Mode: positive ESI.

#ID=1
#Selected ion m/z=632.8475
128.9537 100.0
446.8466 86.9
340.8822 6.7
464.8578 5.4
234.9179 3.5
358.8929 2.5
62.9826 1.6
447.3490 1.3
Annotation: Likely inorganic or metal-containing ion. (p = 0.80). RT 24.8 min. Collision energy 35.

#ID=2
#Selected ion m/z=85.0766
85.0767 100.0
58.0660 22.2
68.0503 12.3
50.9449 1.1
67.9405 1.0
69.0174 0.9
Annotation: Neutral losses: NH3 to 68.0503, HCN to 58.0660. By mass alone: 68.0503 C4H6N+. RT 24.9 min. Collision energy 35.

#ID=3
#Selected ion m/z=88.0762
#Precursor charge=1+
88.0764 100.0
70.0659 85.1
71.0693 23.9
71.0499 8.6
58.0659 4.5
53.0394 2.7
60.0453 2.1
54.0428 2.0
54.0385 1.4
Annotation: Neutral losses: NH3 to 71.0499, H2O to 70.0659. By mass alone: 71.0499 C4H7O+, 70.0659 C4H8N+. RT 24.9 min. Collision energy 35.

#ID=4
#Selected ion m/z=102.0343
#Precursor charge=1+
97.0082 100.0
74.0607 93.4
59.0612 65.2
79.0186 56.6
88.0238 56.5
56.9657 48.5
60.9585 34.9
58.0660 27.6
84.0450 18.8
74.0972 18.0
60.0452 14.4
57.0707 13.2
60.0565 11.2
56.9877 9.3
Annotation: No annotation. RT 24.9 min. Collision energy 35.

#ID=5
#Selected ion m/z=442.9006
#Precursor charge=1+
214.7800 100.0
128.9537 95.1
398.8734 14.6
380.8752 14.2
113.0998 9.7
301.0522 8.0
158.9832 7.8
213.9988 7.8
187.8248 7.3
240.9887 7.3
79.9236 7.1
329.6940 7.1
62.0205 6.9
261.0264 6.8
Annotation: Likely inorganic or metal-containing ion. (p = 0.65). RT 24.8 min. Collision energy 35.

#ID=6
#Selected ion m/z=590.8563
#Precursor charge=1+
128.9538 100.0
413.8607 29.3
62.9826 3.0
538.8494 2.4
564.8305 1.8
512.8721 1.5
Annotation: Likely inorganic or metal-containing ion. (p = 0.80). RT 24.9 min. Collision energy 35.

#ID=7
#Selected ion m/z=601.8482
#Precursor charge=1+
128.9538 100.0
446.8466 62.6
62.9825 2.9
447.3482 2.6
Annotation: Likely inorganic or metal-containing ion. (p = 0.80). RT 24.8 min. Collision energy 35.

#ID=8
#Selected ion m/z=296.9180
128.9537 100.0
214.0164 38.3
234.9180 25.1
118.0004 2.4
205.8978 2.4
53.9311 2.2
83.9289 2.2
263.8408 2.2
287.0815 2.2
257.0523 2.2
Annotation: Likely inorganic or metal-containing ion. A better scan would help confirm this. (p = 0.78). RT 24.8 min. Collision energy 35.

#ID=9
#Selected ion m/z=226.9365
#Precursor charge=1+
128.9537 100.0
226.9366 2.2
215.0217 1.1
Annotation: Likely inorganic or metal-containing ion. A better scan would help confirm this. (p = 0.78). RT 24.8 min. Collision energy 35.

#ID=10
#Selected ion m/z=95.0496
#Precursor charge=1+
95.0497 100.0 C6H7O+ (precursor)
53.0394 3.1 C4H5+ (C2H2O lost)
67.0550 2.6 C5H7+ (CO lost)
72.0286 2.3
77.0393 1.9 C6H5+ phenyl
81.0339 0.9 C5H5O+ (CH2 lost)
Annotation: Likely Phenol, Oc1ccccc1 (C6H6O, [M+H]+). (p = 0.71). RT 24.9 min. Collision energy 35.
Candidates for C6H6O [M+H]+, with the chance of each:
  Phenol, Oc1ccccc1, p=0.71
  not listed, p=0.29

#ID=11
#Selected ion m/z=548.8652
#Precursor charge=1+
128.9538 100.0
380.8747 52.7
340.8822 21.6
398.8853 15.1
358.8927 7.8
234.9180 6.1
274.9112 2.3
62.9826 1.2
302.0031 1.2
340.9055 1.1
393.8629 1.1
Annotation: Likely inorganic or metal-containing ion. (p = 0.80). RT 24.8 min. Collision energy 35.

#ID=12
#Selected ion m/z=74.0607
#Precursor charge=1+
74.0608 100.0 C3H8NO+ (precursor)
56.0503 74.8 C3H6N+ (H2O lost)
57.0343 23.9 C3H5O+ (NH3 lost)
57.0707 15.6
72.3933 3.4
69.6941 2.6
61.8416 2.5
70.7145 2.5
72.3716 2.4
54.5420 2.4
54.6244 2.3
Annotation: Tentative composition C3H8NO+. (p = 0.89) The spectrum may be mixed. RT 24.8 min. Collision energy 35.
Candidates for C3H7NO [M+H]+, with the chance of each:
  2-aminoprop-2-en-1-ol, C=C(N)CO, p=0.15
  N-Methylacetamide, CNC(C)=O, p=0.11
  Propanamide, CCC(N)=O, p=0.09
  3-aminoprop-2-en-1-ol, NC=CCO, p=0.08
  Aminoacetone, CC(=O)CN, p=0.07
  not listed, p=0.50

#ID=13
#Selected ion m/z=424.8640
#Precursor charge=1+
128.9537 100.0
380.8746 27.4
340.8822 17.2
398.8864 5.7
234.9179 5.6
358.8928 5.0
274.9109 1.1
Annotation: Likely inorganic or metal-containing ion. (p = 0.80). RT 24.8 min. Collision energy 35.

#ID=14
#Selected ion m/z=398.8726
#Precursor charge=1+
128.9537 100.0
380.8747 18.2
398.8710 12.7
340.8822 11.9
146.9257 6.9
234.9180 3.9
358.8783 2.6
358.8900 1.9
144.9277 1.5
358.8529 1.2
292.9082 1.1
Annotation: Likely inorganic or metal-containing ion. (p = 0.80). RT 24.8 min. Collision energy 35.

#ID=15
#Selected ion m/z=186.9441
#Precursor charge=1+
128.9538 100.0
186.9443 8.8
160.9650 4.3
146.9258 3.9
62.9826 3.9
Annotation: Likely inorganic or metal-containing ion. (p = 0.80). RT 24.9 min. Collision energy 35.

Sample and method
Acquired on: Q Exactive
Run type: pooled QC
Method: HILIC positive mode DDA
This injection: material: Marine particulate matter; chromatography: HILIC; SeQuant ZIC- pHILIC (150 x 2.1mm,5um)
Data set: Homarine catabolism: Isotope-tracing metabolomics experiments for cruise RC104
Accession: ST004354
